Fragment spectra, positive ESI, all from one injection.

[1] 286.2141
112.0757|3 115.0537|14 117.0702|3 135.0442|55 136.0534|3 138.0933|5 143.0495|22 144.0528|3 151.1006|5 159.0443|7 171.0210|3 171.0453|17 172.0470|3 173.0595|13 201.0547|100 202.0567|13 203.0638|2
The ion is C17H29NNaO+. This ion alone may not settle the call. Much of the strong signal is not assigned to this ion. Observed at 476 s.

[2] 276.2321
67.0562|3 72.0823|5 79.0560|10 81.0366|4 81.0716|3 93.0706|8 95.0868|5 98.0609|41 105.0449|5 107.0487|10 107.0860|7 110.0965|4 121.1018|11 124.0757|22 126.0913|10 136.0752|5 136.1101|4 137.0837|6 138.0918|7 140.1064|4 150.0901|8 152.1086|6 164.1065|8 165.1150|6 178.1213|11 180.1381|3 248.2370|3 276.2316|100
A weak lead: FA 14:3 amide of pyrrolidine, C18H29NO, [M+H]+. Observed at 464 s.

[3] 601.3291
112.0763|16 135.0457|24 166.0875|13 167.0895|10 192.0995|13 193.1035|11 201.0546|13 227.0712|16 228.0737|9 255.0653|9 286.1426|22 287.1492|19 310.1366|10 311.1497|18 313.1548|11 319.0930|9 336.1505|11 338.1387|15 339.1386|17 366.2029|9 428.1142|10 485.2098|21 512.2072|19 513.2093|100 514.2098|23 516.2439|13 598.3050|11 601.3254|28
Fragments with one fitting formula: 112.0763 C6H10NO+. Observed at 453 s.

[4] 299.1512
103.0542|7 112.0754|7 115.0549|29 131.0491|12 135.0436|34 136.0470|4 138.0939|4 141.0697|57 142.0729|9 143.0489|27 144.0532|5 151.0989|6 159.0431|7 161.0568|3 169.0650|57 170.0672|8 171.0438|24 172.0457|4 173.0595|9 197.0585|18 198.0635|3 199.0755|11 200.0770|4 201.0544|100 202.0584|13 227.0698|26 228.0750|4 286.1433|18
Fragments with one fitting formula: 141.0697 C11H9+, 115.0549 C9H7+, 103.0542 C8H7+. Observed at 424 s.

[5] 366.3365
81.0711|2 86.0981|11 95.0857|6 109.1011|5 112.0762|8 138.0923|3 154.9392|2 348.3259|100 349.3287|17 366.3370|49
Losses from the precursor: H2O to 348.3259. Fragments with one fitting formula: 112.0762 C6H10NO+, 95.0857 C7H11+. Formula candidates: C23H44NO2+ (score 0.94, explains 49%). Top candidate: [M+H]+ of C23H43NO2. Observed at 493 s.

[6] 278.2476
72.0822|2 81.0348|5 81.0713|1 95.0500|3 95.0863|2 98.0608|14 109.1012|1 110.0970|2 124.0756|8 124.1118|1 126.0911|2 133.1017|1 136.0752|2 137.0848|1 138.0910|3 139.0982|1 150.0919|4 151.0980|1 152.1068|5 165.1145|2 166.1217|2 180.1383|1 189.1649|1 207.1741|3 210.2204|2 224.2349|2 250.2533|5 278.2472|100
Losses from the precursor: CO to 250.2533. A weak lead: FA 14:2 amide of pyrrolidine, C18H31NO, [M+H]+. Observed at 495 s.

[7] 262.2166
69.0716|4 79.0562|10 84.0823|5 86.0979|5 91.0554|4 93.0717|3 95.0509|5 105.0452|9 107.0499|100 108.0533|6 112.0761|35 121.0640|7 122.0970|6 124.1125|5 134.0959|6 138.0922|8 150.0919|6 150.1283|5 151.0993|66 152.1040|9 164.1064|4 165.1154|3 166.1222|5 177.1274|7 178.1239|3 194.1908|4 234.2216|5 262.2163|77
A weak lead: FA 12:3 amide of piperidine, C17H27NO, [M+H]+. Observed at 457 s.

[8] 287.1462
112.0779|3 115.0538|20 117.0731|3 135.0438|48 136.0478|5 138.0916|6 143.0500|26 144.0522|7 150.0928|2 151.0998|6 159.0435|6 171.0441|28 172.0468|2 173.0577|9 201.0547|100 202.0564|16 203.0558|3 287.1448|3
Fragments with one fitting formula: 138.0916 C8H12NO+, 115.0538 C9H7+. Observed at 467 s.

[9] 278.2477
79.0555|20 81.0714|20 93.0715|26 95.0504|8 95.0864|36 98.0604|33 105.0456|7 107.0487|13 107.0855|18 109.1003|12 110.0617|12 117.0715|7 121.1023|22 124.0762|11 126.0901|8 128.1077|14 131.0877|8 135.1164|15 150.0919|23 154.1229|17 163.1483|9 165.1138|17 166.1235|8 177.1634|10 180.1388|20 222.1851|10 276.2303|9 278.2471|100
Losses from the precursor: C4H8 to 222.1851. Tentative composition C18H32NO+. Observed at 471 s.

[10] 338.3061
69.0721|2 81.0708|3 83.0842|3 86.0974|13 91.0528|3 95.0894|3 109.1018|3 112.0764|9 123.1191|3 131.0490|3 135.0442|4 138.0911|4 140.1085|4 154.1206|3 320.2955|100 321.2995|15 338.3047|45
Losses from the precursor: H2O to 320.2955. Fragments with one fitting formula: 112.0764 C6H10NO+. Formula candidates: C21H40NO2+ (score 0.91, explains 48%). Top candidate: [M+H]+ of C21H39NO2. Observed at 451 s.

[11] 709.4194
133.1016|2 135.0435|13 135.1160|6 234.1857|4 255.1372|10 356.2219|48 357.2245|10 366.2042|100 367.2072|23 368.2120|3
[2M+Na]+ of C21H29NO3, probably Piperolein B, O=C(CCCCCCC=Cc1ccc2c(c1)OCO2)N1CCCCC1. Class: Benzodioxoles. This ion alone may not settle the call. Observed at 445 s.

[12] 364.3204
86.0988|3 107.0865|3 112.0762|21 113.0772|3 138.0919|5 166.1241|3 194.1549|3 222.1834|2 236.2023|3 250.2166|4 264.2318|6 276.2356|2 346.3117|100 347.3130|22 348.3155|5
A weak lead: FA 18:2;O amide of piperidine, C23H41NO2, [M+H]+. Observed at 475 s.

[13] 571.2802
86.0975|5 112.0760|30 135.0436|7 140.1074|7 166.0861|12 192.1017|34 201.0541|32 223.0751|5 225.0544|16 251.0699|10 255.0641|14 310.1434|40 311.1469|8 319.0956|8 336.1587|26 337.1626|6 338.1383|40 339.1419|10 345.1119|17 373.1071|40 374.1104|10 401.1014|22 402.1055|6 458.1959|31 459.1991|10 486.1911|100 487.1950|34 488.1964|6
[M+H]+ of C34H38N2O6; a weak lead is O=C(C1C=CC(c2ccc3c(c2)OCO3)C(C=Cc2ccc3c(c2)OCO3)C1C(=O)N1CCCCC1)N1CCCCC1 or something close to it. Observed at 433 s.
Structure candidates for C34H38N2O6 [M+H]+, most likely first: O=C(C1C=CC(c2ccc3c(c2)OCO3)C(C=Cc2ccc3c(c2)OCO3)C1C(=O)N1CCCCC1)N1CCCCC1 (29%) | O=C(C1C=CC(c2ccc3c(c2)OCO3)C(C(=O)N2CCCCC2)C1C=Cc1ccc2c(c1)OCO2)N1CCCCC1 (13%) | Pipercyclobutanamide A(rel), O=C(C=CC1C(C=Cc2ccc3c(c2)OCO3)C(C(=O)N2CCCCC2)C1c1ccc2c(c1)OCO2)N1CCCCC1 (5%) | O=C(C=CC1C(c2ccc3c(c2)OCO3)C=CC(C(=O)N2CCCCC2)C1c1ccc2c(c1)OCO2)N1CCCCC1 (5%) | O=C(C1C(C=Cc2ccc3c(c2)OCO3)C(C=Cc2ccc3c(c2)OCO3)C1C(=O)N1CCCCC1)N1CCCCC1 (3%) | other (45%)

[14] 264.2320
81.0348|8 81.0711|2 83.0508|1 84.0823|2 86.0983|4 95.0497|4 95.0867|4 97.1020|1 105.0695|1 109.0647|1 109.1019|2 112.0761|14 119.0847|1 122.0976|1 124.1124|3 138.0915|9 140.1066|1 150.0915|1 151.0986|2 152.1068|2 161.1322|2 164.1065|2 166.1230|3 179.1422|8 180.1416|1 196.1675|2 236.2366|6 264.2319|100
Losses from the precursor: CO to 236.2366. A weak lead: FA 12:2 amide of piperidine, C17H29NO, [M+H]+. Observed at 474 s.

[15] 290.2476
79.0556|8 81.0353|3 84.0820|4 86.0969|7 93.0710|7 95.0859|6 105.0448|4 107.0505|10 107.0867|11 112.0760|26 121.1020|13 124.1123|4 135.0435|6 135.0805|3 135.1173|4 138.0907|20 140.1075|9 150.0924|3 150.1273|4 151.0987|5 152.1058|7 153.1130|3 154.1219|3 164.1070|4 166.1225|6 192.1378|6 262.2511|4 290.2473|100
Likely the lipid FA 14:3 amide of piperidine (C19H31NO, [M+H]+). Observed at 490 s.

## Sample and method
Source given for the study: food metagenome
MS platform: maXis
Preparation in this study: Standard ethanol extraction; C18 reversed-phase UHPLC; Bruker maXis Impact QTOF, positive polarity data-dependent LC-MS/MS.
Run details: extract: ethanol; method: dilution 5x
Project: GFOP - Food - Plate16 fruit/veg
MassIVE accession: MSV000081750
